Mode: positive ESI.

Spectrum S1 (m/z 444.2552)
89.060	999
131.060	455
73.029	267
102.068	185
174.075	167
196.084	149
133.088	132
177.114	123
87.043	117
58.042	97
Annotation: No confident match or formula. Eluted at 12.6 min.

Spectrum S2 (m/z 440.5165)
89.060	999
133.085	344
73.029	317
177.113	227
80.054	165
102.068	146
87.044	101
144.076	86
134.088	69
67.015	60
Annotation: Unassigned. Eluted at 12.6 min.

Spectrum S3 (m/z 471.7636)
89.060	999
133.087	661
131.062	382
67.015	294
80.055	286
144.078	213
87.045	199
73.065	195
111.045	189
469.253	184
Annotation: Not annotated. Eluted at 12.7 min.

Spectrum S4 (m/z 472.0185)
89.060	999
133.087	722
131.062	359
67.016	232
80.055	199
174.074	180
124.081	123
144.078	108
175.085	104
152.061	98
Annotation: No annotation. Eluted at 12.7 min.

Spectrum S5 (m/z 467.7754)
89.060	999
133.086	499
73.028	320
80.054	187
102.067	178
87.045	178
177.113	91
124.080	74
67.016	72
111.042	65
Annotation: Unknown. Eluted at 12.7 min.

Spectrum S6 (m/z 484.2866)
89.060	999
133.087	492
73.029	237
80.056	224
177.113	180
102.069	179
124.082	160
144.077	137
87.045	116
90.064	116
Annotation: No confident match or formula. Eluted at 12.8 min.

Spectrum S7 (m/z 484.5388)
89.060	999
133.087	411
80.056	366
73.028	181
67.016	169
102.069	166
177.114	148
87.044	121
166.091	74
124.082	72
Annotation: Not annotated. Eluted at 12.8 min.

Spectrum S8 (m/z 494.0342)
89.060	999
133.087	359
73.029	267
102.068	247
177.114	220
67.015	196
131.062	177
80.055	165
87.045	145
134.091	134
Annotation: Unknown. Eluted at 12.8 min.

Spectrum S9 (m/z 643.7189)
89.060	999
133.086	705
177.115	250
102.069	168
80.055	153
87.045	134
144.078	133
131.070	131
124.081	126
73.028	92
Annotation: Unassigned. Eluted at 12.8 min.

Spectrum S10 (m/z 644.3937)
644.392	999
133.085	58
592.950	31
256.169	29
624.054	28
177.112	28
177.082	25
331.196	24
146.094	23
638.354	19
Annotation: Unknown. Eluted at 12.8 min.

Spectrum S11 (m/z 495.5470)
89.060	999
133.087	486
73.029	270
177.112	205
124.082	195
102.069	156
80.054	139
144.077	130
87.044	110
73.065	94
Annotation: Not annotated. Eluted at 12.8 min.

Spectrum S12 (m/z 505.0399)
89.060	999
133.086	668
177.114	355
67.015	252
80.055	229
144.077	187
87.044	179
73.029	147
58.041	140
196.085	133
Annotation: Not annotated. Eluted at 12.8 min.

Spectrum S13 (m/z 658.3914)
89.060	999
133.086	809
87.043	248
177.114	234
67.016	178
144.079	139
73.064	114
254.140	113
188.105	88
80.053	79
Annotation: Unknown. Eluted at 12.8 min.

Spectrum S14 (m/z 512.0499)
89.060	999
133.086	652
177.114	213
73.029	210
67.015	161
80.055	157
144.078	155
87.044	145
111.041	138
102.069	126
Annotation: Unassigned. Eluted at 12.9 min.

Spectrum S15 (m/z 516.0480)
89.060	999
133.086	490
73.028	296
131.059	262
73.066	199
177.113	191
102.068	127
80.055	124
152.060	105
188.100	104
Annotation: Unassigned. Eluted at 12.9 min.

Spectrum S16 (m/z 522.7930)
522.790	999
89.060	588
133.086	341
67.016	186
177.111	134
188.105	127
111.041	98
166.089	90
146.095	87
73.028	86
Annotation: No confident match or formula. Eluted at 12.9 min.

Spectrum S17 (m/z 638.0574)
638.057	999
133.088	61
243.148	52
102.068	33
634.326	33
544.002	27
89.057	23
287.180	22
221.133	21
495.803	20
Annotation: Unknown. Eluted at 12.9 min.

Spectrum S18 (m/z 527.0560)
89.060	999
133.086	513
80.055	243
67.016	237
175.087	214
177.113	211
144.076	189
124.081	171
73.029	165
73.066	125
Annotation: No annotation. Eluted at 12.9 min.

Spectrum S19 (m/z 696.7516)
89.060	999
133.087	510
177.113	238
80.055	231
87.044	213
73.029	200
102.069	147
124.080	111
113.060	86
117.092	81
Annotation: Unassigned. Eluted at 13.0 min.

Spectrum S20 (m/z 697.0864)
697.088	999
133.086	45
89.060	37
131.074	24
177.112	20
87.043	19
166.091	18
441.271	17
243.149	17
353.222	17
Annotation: No annotation. Eluted at 13.0 min.

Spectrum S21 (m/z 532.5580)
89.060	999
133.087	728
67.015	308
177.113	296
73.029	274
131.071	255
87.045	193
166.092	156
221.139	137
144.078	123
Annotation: No annotation. Eluted at 13.0 min.

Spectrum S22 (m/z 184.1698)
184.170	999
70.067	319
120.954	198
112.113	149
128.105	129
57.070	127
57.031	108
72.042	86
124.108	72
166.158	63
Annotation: C11H22NO+; most likely C11H21NO as [M+H]+. No structure assigned. Estimated probability 0.90. Eluted at 13.0 min.
Peak assignments: 184.170 C11H22NO+ precursor | 166.158 C11H20N+ (H2O lost) | 112.113 C7H14N+ (C4H8O lost) | 70.067 C4H8N+ | 57.070 C4H9+
Chance of each structure for C11H21NO [M+H]+: CC(C)C1OCN2C(C)CCCC12 34% | not listed 66%

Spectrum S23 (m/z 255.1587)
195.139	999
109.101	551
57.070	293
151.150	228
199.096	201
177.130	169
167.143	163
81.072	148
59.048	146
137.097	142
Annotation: C14H23O4+; most likely C14H22O4 as [M+H]+. No structure assigned. A better scan would help confirm this. Estimated probability 0.82. Eluted at 13.1 min.
Peak assignments: 199.096 C10H15O4+ (C4H8 lost) | 195.139 C12H19O2+ (C2H4O2 lost) | 167.143 C11H19O+ (C3H4O3 lost) | 151.150 C11H19+ | 137.097 C9H13O+ | 109.101 C8H13+ | 81.072 C6H9+ | 59.048 C3H7O+ | 57.070 C4H9+

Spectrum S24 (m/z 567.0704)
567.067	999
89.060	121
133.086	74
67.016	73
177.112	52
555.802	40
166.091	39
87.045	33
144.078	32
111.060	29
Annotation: No confident match or formula. Eluted at 13.1 min.

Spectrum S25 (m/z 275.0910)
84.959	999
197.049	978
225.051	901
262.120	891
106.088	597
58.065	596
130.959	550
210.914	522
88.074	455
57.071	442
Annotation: Composition C13H16NaO5+; not identified further. This ion alone may not settle the call. Much of the strong signal is not assigned to this ion. Eluted at 13.1 min.

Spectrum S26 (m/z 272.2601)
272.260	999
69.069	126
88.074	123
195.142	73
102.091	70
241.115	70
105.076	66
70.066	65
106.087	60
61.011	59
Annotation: C16H34NO2+; most likely C16H33NO2 as [M+H]+. No structure assigned. Eluted at 13.1 min.

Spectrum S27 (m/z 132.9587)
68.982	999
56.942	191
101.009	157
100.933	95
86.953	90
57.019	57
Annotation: Likely inorganic or metal-containing ion. Estimated probability 0.80. Eluted at 13.2 min.

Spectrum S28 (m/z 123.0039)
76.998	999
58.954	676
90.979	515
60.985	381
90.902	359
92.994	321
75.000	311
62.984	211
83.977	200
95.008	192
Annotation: Likely inorganic or metal-containing ion. A better scan would help confirm this. Estimated probability 0.76. Eluted at 13.2 min.

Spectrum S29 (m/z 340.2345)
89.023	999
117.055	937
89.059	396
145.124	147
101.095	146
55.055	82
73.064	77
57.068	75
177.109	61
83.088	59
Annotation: Likely 2-[2-[2-(2-butoxyethoxy)ethoxy]ethoxy]ethyl ethyl carbonate, CCCCOCCOCCOCCOCCOC(=O)OCC (C15H30O7, [M+NH4]+). Likely class: Organic carbonic acids and derivatives. Estimated probability 0.74. Eluted at 13.2 min.
Peak assignments: 145.124 C8H17O2+ | 117.055 C5H9O3+ | 101.095 C6H13O+ | 89.059 C4H9O2+ | 89.023 C3H5O3+ | 73.064 C4H9O+ | 57.068 C4H9+ | 55.055 C4H7+
Chance of each structure for C15H30O7 [M+NH4]+: 2-[2-[2-(2-butoxyethoxy)ethoxy]ethoxy]ethyl ethyl carbonate, CCCCOCCOCCOCCOCCOC(=O)OCC 74% | not listed 26%

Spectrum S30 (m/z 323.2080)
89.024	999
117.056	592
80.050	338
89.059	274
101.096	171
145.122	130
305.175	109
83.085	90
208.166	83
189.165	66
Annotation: [M+H]+ of C15H30O7; best candidate, uncertain: 2-[2-[2-(2-butoxyethoxy)ethoxy]ethoxy]ethyl ethyl carbonate, CCCCOCCOCCOCCOCCOC(=O)OCC. Likely class: Organic carbonic acids and derivatives. Estimated probability 0.69. Eluted at 13.2 min.
Peak assignments: 189.165 C14H21+ | 145.122 C8H17O2+ | 117.056 C5H9O3+ | 101.096 C6H13O+ | 89.059 C4H9O2+ | 89.024 C3H5O3+ | 83.085 C6H11+
Chance of each structure for C15H30O7 [M+H]+: 2-[2-[2-(2-butoxyethoxy)ethoxy]ethoxy]ethyl ethyl carbonate, CCCCOCCOCCOCCOCCOC(=O)OCC 69% | not listed 31%

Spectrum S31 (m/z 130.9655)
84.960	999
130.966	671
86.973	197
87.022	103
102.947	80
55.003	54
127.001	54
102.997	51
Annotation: Likely inorganic or metal-containing ion. A better scan would help confirm this. Estimated probability 0.73. Eluted at 13.3 min.

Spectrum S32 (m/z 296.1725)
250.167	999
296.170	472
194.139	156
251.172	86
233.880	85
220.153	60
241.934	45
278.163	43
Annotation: Mass differences fit CH2O2 to 250.167. Candidate ion formulas, none certain: C12H26NO7+ (score 0.69, explains 60%). The first would be C12H25NO7 as [M+H]+. If C12H26NO7+: fragments: 278.163 C12H24NO6+, 250.167 C11H24NO5+, 220.153 C10H22NO4+, 194.139 C8H20NO4+. Eluted at 13.3 min.

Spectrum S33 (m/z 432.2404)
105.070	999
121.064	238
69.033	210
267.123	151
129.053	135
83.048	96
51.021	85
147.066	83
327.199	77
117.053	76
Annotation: Tentative composition C24H34NO6+. A better scan would help confirm this. Estimated probability 0.78. Eluted at 13.3 min.
Peak assignments: 327.199 C21H27O3+ | 267.123 C14H19O5+ | 147.066 C6H11O4+ | 121.064 C8H9O+ | 117.053 C5H9O3+ | 105.070 C8H9+ | 83.048 C5H7O+ | 69.033 C4H5O+ | 51.021 C4H3+

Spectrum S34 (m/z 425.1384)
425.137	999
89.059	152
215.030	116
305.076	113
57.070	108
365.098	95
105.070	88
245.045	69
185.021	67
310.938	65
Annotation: C22H26KO6+; most likely C22H26O6 as [M+K]+. No structure assigned. This ion alone may not settle the call. Estimated probability 0.80. Eluted at 13.3 min.
Peak assignments: 425.137 C22H26KO6+ precursor | 215.030 C7H12KO5+ | 185.021 C6H10KO4+ | 105.070 C8H9+ | 57.070 C4H9+

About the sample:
Sample origin: Mus musculus
Instrument: 6545 Q-TOF LC/MS
Study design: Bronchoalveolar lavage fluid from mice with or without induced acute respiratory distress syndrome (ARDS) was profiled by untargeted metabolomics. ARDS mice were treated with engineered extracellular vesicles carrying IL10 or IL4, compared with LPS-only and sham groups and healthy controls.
Health: ARDS model
Material: bronchoalveolar lavage fluid
Extract: chloroform-methanol-water (1:3:1)
Treatment: LPS-induced ARDS, no EV
Latitude and longitude as deposited: 40.00 N, 83.02 W
Data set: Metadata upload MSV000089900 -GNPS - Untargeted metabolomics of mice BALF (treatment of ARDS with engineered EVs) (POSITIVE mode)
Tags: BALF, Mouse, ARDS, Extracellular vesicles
